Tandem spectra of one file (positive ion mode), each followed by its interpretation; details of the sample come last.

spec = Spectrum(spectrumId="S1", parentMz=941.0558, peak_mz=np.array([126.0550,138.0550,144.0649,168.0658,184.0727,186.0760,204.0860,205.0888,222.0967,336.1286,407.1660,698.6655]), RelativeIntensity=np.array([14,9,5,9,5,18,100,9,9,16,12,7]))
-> Fragments with one fitting formula: 168.0658 C8H10NO3+, 138.0550 C7H8NO2+, 126.0550 C6H8NO2+. It comes off at 24.4 min.

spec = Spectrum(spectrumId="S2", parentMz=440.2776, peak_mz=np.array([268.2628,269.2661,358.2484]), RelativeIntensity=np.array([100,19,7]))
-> Tentative composition C20H43NO7P+. Class: Glycerophospholipids. It comes off at 8.5 min.
Fragment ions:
- 358.2484: C19H37NO3P+ (CH6O4 lost)
- 268.2628: C17H34NO+

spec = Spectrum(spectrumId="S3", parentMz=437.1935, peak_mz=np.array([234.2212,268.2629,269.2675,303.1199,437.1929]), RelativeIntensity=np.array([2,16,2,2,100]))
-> Tentative composition C24H30NaO6+. This ion alone may not settle the call. It comes off at 8.6 min.

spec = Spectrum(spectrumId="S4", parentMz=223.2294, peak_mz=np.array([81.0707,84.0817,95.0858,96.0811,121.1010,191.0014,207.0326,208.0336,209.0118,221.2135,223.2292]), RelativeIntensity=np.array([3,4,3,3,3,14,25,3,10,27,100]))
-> Unknown. It comes off at 7.4 min.

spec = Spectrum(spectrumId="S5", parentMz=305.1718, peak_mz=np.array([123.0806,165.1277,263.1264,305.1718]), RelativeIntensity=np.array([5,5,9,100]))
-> Tentative composition C16H26NaO4+. It comes off at 9.6 min.
Fragment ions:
- 305.1718: precursor
- 263.1264: C13H20NaO4+ (C3H6 lost)
- 165.1277: C11H17O+
- 123.0806: C8H11O+

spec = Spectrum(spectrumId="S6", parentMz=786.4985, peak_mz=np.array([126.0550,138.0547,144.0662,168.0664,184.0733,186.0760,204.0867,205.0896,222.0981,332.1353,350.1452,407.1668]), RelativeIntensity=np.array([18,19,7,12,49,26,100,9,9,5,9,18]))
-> Fragments with one fitting formula: 168.0664 C8H10NO3+, 144.0662 C6H10NO3+, 126.0550 C6H8NO2+. It comes off at 16.2 min.

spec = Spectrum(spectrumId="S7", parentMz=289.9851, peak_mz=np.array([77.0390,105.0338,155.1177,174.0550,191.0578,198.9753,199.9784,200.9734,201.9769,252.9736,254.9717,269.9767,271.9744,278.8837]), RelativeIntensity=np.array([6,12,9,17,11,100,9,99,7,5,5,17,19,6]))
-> Losses from the precursor: H2O to 271.9744. Fragments with one fitting formula: 77.0390 C6H5+. It comes off at 6.8 min.

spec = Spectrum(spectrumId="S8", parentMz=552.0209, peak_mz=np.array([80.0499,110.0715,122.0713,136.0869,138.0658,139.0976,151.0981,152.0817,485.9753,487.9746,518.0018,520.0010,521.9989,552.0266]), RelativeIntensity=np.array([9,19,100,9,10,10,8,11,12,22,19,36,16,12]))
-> Fragments with one fitting formula: 152.0817 C7H10N3O+, 139.0976 C6H11N4+, 138.0658 C6H8N3O+, 80.0499 C5H6N+. It comes off at 6.9 min.

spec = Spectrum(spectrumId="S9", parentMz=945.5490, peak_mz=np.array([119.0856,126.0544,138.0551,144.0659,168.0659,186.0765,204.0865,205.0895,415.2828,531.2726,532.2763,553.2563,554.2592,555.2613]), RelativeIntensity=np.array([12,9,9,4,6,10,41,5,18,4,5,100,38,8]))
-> Fragments with one fitting formula: 168.0659 C8H10NO3+, 138.0551 C7H8NO2+, 119.0856 C9H11+. It comes off at 14.8 min.

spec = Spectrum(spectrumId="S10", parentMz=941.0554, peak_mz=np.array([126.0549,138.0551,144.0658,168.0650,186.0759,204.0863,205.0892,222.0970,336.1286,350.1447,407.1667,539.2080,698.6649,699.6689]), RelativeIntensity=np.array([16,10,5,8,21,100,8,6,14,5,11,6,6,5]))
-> Fragments with one fitting formula: 144.0658 C6H10NO3+, 138.0551 C7H8NO2+. It comes off at 22.0 min.

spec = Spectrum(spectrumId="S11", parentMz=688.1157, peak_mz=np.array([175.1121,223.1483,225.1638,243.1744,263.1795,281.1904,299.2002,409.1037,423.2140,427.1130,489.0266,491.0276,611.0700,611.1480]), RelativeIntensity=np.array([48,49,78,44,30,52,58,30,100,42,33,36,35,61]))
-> Unassigned. It comes off at 11.8 min.

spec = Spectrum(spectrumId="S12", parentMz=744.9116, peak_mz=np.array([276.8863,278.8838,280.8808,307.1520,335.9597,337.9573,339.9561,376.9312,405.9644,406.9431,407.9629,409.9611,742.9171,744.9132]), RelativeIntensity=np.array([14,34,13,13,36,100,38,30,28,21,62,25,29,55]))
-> Not annotated. It comes off at 7.6 min.

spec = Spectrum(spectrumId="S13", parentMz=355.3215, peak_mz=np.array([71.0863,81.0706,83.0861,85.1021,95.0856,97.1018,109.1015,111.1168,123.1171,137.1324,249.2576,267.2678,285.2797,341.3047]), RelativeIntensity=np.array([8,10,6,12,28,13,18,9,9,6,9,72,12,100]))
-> Tentative composition C22H43O3+. It comes off at 15.6 min.
Fragment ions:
- 341.3047: C21H41O3+ (CH2 lost)
- 285.2797: C18H37O2+ (C4H6O lost)
- 267.2678: C18H35O+ (C4H8O2 lost)
- 249.2576: C18H33+
- 137.1324: C10H17+
- 123.1171: C9H15+
- 111.1168: C8H15+
- 109.1015: C8H13+
- 97.1018: C7H13+
- 95.0856: C7H11+
- 85.1021: C6H13+
- 83.0861: C6H11+
- 81.0706: C6H9+
- 71.0863: C5H11+

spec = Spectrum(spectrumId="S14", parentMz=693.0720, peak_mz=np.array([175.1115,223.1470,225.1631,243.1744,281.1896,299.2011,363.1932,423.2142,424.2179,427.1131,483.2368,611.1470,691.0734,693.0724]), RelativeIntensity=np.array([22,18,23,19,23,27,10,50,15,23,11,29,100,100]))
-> No annotation. It comes off at 11.8 min.

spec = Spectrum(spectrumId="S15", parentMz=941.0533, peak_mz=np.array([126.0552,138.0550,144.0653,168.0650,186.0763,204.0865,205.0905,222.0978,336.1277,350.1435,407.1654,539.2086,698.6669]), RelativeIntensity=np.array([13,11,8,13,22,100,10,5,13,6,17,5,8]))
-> Fragments with one fitting formula: 144.0653 C6H10NO3+, 138.0550 C7H8NO2+, 126.0552 C6H8NO2+. It comes off at 13.9 min.

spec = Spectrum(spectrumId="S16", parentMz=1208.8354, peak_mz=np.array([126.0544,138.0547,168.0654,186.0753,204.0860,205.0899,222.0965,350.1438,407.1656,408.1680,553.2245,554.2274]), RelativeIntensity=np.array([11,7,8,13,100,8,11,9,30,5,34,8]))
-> Tentative composition C62H118N3O19+. It comes off at 24.4 min.
Fragment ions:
- 350.1438: C14H24NO9+
- 222.0965: C8H16NO6+
- 204.0860: C8H14NO5+
- 186.0753: C8H12NO4+
- 168.0654: C8H10NO3+
- 138.0547: C7H8NO2+
- 126.0544: C6H8NO2+

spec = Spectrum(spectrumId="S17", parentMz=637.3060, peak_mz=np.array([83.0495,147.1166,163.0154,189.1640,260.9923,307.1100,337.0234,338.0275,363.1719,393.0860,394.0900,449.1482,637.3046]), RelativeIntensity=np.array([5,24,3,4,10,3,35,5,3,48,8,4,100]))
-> Fragments with one fitting formula: 147.1166 C11H15+, 83.0495 C5H7O+. It comes off at 16.1 min.

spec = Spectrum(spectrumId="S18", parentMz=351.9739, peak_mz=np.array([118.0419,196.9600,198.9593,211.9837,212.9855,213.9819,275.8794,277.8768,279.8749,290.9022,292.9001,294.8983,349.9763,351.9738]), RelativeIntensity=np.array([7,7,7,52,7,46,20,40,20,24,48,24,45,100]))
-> Reads as inorganic or metal-containing ion. It comes off at 18.8 min.

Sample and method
Sample origin: Pseudoceratina (sponge)
Study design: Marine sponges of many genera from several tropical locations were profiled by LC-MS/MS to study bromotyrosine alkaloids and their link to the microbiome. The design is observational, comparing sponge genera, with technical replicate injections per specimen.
Material: frozen sponge tissue
Extract: dichloromethane-methanol (1:1)
Method: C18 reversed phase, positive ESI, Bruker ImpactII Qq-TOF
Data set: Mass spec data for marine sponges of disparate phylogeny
Keywords: Marine sponge, Natural products
Accession: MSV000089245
